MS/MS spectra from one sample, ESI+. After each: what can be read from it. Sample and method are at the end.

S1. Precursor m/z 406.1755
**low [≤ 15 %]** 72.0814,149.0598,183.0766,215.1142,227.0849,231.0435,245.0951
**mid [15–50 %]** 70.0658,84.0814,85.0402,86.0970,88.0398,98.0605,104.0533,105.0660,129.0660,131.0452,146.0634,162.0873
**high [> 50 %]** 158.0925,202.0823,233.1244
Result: Tentative formulas, best first: C15H28N5O6S+ 0.40. Low-mass fragments fit 158.0925 C6H12N3O2+, 129.0660 C5H9N2O2+, 105.0660 C3H9N2O2+, 98.0605 C5H8NO+, 88.0398 C3H6NO2+, 86.0970 C5H12N+, 85.0402 C3H5N2O+, 84.0814 C5H10N+, 72.0814 C4H10N+, 70.0658 C4H8N+. Commonly read as 86.0970 (leucine or isoleucine immonium), 84.0814 (lysine or pipecolate immonium), 70.0658 (proline immonium), though other structures fit. Retention time: 8.4 min.

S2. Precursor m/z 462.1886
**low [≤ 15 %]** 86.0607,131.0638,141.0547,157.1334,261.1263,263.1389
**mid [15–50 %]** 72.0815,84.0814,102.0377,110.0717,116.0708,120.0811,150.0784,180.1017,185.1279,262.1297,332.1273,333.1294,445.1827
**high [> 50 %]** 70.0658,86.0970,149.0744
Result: Low-mass fragments fit 157.1334 C8H17N2O+, 141.0547 C7H9O3+, 120.0811 C8H10N+, 116.0708 C5H10NO2+, 110.0717 C5H8N3+, 86.0970 C5H12N+, 86.0607 C4H8NO+, 84.0814 C5H10N+, 72.0815 C4H10N+, 70.0658 C4H8N+. Commonly read as 120.0811 (phenylalanine immonium), 110.0717 (histidine immonium), 86.0970 (leucine or isoleucine immonium), though other structures fit. Retention time: 8.6 min.

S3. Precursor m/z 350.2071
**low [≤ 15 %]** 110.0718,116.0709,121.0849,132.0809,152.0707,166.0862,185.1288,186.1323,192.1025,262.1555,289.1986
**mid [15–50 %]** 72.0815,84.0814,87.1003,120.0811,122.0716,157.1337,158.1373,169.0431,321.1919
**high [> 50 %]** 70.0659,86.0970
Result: [M+H]+ of C18H27N3O4; a weak lead is Ala-Leu-Phe, CC(C)CC(NC(=O)C(C)N)C(=O)NC(Cc1ccccc1)C(=O)O or something close to it. Estimated probability 0.51. Retention time: 8.3 min.
Possible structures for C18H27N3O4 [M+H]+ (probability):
- Leu-Ala-Phe, CC(C)CC(N)C(=O)NC(C)C(=O)NC(Cc1ccccc1)C(=O)O 16%
- Ala-Leu-Phe, CC(C)CC(NC(=O)C(C)N)C(=O)NC(Cc1ccccc1)C(=O)O 9%
- Ala-Ile-Phe, CCC(C)C(NC(=O)C(C)N)C(=O)NC(Cc1ccccc1)C(=O)O 5%
- Ile-Ala-Phe, CCC(C)C(N)C(=O)NC(C)C(=O)NC(Cc1ccccc1)C(=O)O 5%
- Ala-Phe-Leu, CC(C)CC(NC(=O)C(Cc1ccccc1)NC(=O)C(C)N)C(=O)O 4%
- other 61%
Peaks:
- m/z 70.0659 C4H8N+
- m/z 72.0815 C4H10N+
- m/z 84.0814 C5H10N+
- m/z 86.0970 C5H12N+
- m/z 110.0718 C5H8N3+
- m/z 116.0709 C5H10NO2+
- m/z 120.0811 C8H10N+
- m/z 122.0716 C6H8N3+
- m/z 132.0809 C9H10N+
- m/z 152.0707 C8H10NO2+
- m/z 157.1337 C8H17N2O+
- m/z 166.0862 C9H12NO2+
- m/z 185.1288 C9H17N2O2+
- m/z 192.1025 C11H14NO2+
- m/z 262.1555 C14H20N3O2+ (C4H8O2 lost)

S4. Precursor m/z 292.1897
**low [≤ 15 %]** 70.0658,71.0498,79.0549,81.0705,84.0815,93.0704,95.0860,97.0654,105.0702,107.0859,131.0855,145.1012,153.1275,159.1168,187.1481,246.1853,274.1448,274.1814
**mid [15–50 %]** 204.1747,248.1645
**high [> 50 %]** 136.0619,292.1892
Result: Low-mass fragments fit 159.1168 C12H15+, 153.1275 C10H17O+, 145.1012 C11H13+, 136.0619 C5H6N5+, 131.0855 C10H11+, 107.0859 C8H11+, 105.0702 C8H9+, 97.0654 C6H9O+, 95.0860 C7H11+, 93.0704 C7H9+, 84.0815 C5H10N+, 81.0705 C6H9+, 79.0549 C6H7+, 71.0498 C4H7O+, 70.0658 C4H8N+. Commonly read as 136.0619 (protonated adenine), though other structures fit. Retention time: 8.7 min.

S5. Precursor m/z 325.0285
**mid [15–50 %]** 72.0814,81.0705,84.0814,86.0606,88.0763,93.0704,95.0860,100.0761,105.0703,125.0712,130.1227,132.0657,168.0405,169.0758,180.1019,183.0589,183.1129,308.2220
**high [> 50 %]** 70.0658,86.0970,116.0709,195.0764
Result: Likely formula C11H14N2O4S2 ([M+Na]+, ion C11H14N2NaO4S2+). Another ion of the same compound would help confirm this. Estimated probability 0.79. Retention time: 8.7 min.
Peaks:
- m/z 70.0658 C4H8N+
- m/z 72.0814 C4H10N+
- m/z 81.0705 C6H9+
- m/z 84.0814 C5H10N+
- m/z 86.0606 C4H8NO+
- m/z 86.0970 C5H12N+
- m/z 88.0763 C4H10NO+
- m/z 93.0704 C7H9+
- m/z 95.0860 C7H11+
- m/z 100.0761 C5H10NO+
- m/z 105.0703 C8H9+
- m/z 116.0709 C5H10NO2+
- m/z 125.0712 C6H9N2O+
- m/z 132.0657 C5H10NO3+
- m/z 169.0758 C11H9N2+
- m/z 180.1019 C10H14NO2+
- m/z 183.0589 C8H11N2OS+
- m/z 195.0764 C9H11N2O3+

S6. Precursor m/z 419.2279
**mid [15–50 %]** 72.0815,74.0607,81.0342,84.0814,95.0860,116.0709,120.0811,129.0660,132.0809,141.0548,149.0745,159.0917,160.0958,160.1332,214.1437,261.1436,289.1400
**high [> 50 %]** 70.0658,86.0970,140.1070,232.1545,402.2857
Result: Low-mass fragments fit 160.1332 C8H18NO2+, 159.0917 C10H11N2+, 141.0548 C7H9O3+, 140.1070 C8H14NO+, 132.0809 C9H10N+, 129.0660 C5H9N2O2+, 120.0811 C8H10N+, 116.0709 C5H10NO2+, 95.0860 C7H11+, 86.0970 C5H12N+, 84.0814 C5H10N+, 81.0342 C5H5O+, 74.0607 C3H8NO+, 72.0815 C4H10N+, 70.0658 C4H8N+. Commonly read as 159.0917 (tryptophan immonium), 120.0811 (phenylalanine immonium), 86.0970 (leucine or isoleucine immonium), though other structures fit. Retention time: 8.3 min.

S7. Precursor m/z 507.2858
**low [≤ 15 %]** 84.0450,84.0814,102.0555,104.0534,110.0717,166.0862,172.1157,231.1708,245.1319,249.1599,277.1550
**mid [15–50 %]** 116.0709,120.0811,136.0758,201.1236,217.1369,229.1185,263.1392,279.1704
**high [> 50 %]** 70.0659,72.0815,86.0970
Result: Low-mass fragments fit 136.0758 C8H10NO+, 120.0811 C8H10N+, 116.0709 C5H10NO2+, 110.0717 C5H8N3+, 102.0555 C4H8NO2+, 86.0970 C5H12N+, 84.0814 C5H10N+, 84.0450 C4H6NO+, 72.0815 C4H10N+. Commonly read as 136.0758 (tyrosine immonium), 120.0811 (phenylalanine immonium), 86.0970 (leucine or isoleucine immonium), though other structures fit. Retention time: 8.4 min.

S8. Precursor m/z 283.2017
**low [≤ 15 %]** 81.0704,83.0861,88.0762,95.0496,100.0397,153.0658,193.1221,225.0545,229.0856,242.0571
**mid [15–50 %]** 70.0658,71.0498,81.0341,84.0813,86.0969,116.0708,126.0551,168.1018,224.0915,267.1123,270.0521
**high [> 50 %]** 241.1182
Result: Ion formula probably C15H27N2O3+. Another ion of the same compound would help confirm this. Estimated probability 0.57. Retention time: 8.5 min.
Peaks:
- m/z 70.0658 C4H8N+
- m/z 71.0498 C4H7O+
- m/z 81.0341 C5H5O+
- m/z 81.0704 C6H9+
- m/z 83.0861 C6H11+
- m/z 84.0813 C5H10N+
- m/z 86.0969 C5H12N+
- m/z 88.0762 C4H10NO+
- m/z 95.0496 C6H7O+
- m/z 100.0397 C4H6NO2+
- m/z 116.0708 C5H10NO2+
- m/z 126.0551 C6H8NO2+
- m/z 153.0658 C7H9N2O2+
- m/z 168.1018 C9H14NO2+
- m/z 193.1221 C12H17O2+ (C3H10N2O lost)

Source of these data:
Organism or sample type: Streptomyces clavuligerus
MS platform: Q Exactive
Run details: genotype: nocE overexpression; extract: methanol
Project: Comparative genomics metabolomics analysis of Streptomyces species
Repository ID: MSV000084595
